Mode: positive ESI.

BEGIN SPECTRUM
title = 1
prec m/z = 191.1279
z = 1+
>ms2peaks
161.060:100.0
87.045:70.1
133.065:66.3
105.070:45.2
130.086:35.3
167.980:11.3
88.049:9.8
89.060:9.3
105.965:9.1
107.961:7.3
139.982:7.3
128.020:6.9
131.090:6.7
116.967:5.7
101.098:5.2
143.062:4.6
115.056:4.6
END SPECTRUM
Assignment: C9H19O4+; most likely C9H18O4 as [M+H]+. No structure assigned. Much of the strong signal is not assigned to this ion. tR 200 s.

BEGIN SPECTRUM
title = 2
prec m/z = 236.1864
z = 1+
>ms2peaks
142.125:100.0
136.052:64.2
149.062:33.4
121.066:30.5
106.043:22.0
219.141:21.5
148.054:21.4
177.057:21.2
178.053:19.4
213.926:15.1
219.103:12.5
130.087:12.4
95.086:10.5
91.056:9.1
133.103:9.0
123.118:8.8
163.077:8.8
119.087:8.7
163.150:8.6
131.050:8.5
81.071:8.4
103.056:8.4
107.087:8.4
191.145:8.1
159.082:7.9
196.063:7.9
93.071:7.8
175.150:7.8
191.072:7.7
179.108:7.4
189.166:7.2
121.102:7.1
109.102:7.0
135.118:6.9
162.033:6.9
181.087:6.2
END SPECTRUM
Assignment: Not annotated. tR 201 s.

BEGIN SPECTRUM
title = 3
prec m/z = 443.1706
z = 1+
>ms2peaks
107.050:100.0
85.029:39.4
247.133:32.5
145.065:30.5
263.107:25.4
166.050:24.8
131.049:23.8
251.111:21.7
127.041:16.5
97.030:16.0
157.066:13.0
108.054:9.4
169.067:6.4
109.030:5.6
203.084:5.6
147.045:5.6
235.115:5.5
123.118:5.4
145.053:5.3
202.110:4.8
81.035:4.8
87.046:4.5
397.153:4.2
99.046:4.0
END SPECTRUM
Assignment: Neutral losses: C6H12O6 to 263.107. Low-mass fragments fit 123.118 C9H15+, 107.050 C7H7O+, 85.029 C4H5O2+. tR 202 s.

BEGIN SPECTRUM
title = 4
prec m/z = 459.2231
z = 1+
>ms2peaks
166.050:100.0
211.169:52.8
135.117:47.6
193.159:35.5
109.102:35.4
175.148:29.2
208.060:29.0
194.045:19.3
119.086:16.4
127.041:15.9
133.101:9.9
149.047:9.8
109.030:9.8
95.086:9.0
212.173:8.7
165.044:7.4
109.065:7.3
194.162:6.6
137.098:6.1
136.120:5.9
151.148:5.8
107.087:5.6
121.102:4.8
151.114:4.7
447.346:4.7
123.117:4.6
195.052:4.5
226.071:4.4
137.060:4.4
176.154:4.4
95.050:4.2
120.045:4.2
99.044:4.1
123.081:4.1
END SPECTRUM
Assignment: C22H35O10+; most likely C22H34O10 as [M+H]+. No structure assigned. A better scan would help confirm this. tR 185 s.
Assigned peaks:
m/z 211.169 C13H23O2+
m/z 193.159 C13H21O+
m/z 175.148 C13H19+
m/z 151.148 C11H19+
m/z 137.060 C8H9O2+
m/z 135.117 C10H15+
m/z 133.101 C10H13+
m/z 123.117 C9H15+
m/z 123.081 C8H11O+
m/z 121.102 C9H13+
m/z 119.086 C9H11+
m/z 109.102 C8H13+
m/z 109.065 C7H9O+
m/z 99.044 C5H7O2+
m/z 95.086 C7H11+
m/z 95.050 C6H7O+

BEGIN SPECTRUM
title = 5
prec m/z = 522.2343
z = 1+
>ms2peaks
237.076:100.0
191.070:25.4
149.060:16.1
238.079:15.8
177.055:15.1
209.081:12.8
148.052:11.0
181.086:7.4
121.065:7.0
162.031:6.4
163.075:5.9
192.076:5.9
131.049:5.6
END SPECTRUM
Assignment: Formula candidates: C26H36NO10+ (score 0.75, explains 93%). If C26H36NO10+: main product ions: 237.076 C12H13O5+, 209.081 C11H13O4+, 191.070 C11H11O3+, 181.086 C10H13O3+, 177.055 C10H9O3+, 163.075 C10H11O2+, 149.060 C9H9O2+, 131.049 C9H7O+, 121.065 C8H9O+. tR 200 s.

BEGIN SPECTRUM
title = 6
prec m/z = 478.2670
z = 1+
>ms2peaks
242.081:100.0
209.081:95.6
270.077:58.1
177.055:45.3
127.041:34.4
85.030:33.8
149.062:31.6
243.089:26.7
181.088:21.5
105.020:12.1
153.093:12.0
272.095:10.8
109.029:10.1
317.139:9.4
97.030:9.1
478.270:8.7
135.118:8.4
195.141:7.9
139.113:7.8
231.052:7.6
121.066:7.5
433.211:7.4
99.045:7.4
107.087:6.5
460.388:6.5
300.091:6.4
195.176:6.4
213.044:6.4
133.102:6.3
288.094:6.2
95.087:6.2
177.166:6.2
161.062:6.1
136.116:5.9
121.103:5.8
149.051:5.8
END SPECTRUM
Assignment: Tentative composition C22H40NO10+. A better scan would help confirm this. tR 188 s.
Assigned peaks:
m/z 478.270 precursor
m/z 288.094 C8H18NO10+ (C14H22 lost)
m/z 243.089 C14H13NO3+•
m/z 242.081 C14H12NO3+
m/z 209.081 C11H13O4+
m/z 181.088 C13H11N+•
m/z 177.055 C10H9O3+
m/z 135.118 C10H15+
m/z 133.102 C10H13+
m/z 109.029 C6H5O2+
m/z 99.045 C5H7O2+

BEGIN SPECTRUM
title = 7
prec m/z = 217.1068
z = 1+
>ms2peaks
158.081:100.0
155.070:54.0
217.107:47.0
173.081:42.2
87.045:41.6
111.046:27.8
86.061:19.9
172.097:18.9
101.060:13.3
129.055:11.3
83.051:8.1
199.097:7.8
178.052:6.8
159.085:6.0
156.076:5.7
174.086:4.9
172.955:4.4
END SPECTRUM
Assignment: Tentatively Azimexon, CC(C)(N1CC1C#N)N1CC1C(N)=O (C9H14N4O, [M+Na]+). The call may need more than this one scan. tR 196 s.
Candidates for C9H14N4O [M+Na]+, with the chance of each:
0.51 Azimexon, CC(C)(N1CC1C#N)N1CC1C(N)=O
0.49 something else
Assigned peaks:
m/z 217.107 precursor
m/z 199.097 C9H12N4Na+ (H2O lost)
m/z 173.081 C7H10N4Na+ (C2H4O lost)
m/z 158.081 C8H11N2Na+•
m/z 129.055 C7H8NNa+•
m/z 86.061 C4H8NO+ (C5H6N3Na lost)

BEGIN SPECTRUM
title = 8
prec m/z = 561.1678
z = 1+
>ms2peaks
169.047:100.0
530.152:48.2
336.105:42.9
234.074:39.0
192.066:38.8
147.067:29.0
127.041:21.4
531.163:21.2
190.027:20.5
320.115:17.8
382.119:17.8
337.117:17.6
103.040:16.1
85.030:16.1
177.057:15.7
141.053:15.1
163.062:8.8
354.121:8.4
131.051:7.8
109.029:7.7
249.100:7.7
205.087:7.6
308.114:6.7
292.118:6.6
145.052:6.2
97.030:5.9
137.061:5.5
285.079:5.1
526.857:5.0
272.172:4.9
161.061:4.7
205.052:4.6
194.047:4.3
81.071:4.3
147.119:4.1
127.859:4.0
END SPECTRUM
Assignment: Low-mass fragments fit 137.061 C8H9O2+, 109.029 C6H5O2+. tR 195 s.

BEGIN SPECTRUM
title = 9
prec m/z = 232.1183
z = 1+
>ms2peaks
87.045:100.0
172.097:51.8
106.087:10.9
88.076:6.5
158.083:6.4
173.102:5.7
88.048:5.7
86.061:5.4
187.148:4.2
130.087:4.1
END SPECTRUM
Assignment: Tentatively 2-[acetyl(2-acetyloxyethyl)amino]ethyl acetate, CC(=O)OCCN(CCOC(C)=O)C(C)=O (C10H17NO5, [M+H]+). Likely class: Carboxylic acids and derivatives. tR 201 s.
Candidates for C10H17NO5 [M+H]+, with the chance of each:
0.51 2-[acetyl(2-acetyloxyethyl)amino]ethyl acetate, CC(=O)OCCN(CCOC(C)=O)C(C)=O
0.49 something else
Assigned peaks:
m/z 172.097 C8H14NO3+ (C2H4O2 lost)
m/z 130.087 C6H12NO2+ (C4H6O3 lost)
m/z 106.087 C4H12NO2+ (C6H6O3 lost)
m/z 88.076 C4H10NO+ (C6H8O4 lost)
m/z 87.045 C4H7O2+ (C6H11NO3 lost)
m/z 86.061 C4H8NO+ (C6H10O4 lost)

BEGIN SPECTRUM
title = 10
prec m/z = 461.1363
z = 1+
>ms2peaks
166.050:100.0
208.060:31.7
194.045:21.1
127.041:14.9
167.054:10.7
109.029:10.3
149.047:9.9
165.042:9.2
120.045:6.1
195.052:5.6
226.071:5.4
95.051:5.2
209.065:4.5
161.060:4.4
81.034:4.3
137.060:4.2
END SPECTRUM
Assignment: Likely metal adduct ion. tR 185 s.

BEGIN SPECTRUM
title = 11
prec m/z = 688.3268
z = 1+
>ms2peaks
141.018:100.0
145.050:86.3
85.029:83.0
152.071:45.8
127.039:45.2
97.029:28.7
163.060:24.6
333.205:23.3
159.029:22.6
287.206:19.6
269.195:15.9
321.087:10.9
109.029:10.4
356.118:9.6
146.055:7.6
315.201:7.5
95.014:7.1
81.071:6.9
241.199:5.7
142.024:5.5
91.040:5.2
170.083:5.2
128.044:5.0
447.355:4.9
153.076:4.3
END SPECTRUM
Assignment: Low-mass fragments fit 109.029 C6H5O2+, 97.029 C5H5O2+, 85.029 C4H5O2+. tR 185 s.

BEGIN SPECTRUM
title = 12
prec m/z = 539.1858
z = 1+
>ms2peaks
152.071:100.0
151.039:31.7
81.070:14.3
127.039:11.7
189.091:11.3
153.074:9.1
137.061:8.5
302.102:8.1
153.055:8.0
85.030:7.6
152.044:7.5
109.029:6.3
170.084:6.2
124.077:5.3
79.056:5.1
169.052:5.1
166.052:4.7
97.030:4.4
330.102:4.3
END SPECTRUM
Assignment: Low-mass fragments fit 153.055 C8H9O3+, 109.029 C6H5O2+, 81.070 C6H9+. tR 194 s.

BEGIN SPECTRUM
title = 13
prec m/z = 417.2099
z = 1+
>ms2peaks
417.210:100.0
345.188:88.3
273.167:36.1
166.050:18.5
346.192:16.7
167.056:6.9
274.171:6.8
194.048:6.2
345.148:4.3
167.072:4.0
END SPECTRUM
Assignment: C18H34NaO9+; most likely C18H34O9 as [M+Na]+. No structure assigned. This ion alone may not settle the call. tR 198 s.
Assigned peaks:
m/z 417.210 precursor
m/z 345.188 C15H30NaO7+ (C3H4O2 lost)
m/z 273.167 C12H26NaO5+ (C6H8O4 lost)

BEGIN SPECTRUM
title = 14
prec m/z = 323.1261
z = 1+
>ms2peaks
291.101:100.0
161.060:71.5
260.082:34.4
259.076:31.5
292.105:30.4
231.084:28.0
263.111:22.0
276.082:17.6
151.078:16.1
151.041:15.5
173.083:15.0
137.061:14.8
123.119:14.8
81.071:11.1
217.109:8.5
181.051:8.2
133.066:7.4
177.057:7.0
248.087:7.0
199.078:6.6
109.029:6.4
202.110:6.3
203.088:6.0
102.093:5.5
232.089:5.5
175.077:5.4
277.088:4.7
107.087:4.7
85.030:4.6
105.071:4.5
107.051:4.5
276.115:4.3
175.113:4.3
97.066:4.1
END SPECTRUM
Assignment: Neutral losses: CH4O to 291.101. Low-mass fragments fit 109.029 C6H5O2+, 81.071 C6H9+. tR 187 s.

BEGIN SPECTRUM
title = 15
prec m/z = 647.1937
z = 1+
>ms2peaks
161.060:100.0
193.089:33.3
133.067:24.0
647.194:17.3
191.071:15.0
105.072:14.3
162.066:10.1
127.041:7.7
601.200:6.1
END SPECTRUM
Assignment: Tentative composition C29H36NaO15+. This ion alone may not settle the call. tR 198 s.
Assigned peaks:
m/z 647.194 precursor
m/z 191.071 C11H11O3+
m/z 161.060 C10H9O2+

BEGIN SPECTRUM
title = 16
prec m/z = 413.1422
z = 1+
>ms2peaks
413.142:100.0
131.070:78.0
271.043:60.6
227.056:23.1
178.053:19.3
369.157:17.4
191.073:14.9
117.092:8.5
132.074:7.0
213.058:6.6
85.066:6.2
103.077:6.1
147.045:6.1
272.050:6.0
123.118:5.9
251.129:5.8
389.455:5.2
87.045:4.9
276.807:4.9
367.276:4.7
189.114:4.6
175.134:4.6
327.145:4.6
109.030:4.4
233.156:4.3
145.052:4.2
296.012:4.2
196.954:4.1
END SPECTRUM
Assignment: Tentative composition C17H26NaO10+. A better scan would help confirm this. tR 196 s.
Assigned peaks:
m/z 413.142 precursor
m/z 327.145 C16H23O7+ (CH3NaO3 lost)
m/z 271.043 C9H12NaO8+ (C8H14O2 lost)
m/z 251.129 C14H19O4+ (C3H7NaO6 lost)
m/z 227.056 C10H11O6+ (C7H15NaO4 lost)
m/z 196.954 CH2NaO10+
m/z 147.045 C9H7O2+
m/z 131.070 C6H11O3+
m/z 123.118 C9H15+
m/z 117.092 C6H13O2+
m/z 103.077 C5H11O2+
m/z 87.045 C4H7O2+

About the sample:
Sample origin: Zea mays
Mass spectrometer: Q-Exactive
Method: Q-Exactive LC-MS/MS
Health: healthy
Data set: 3D-Maize I
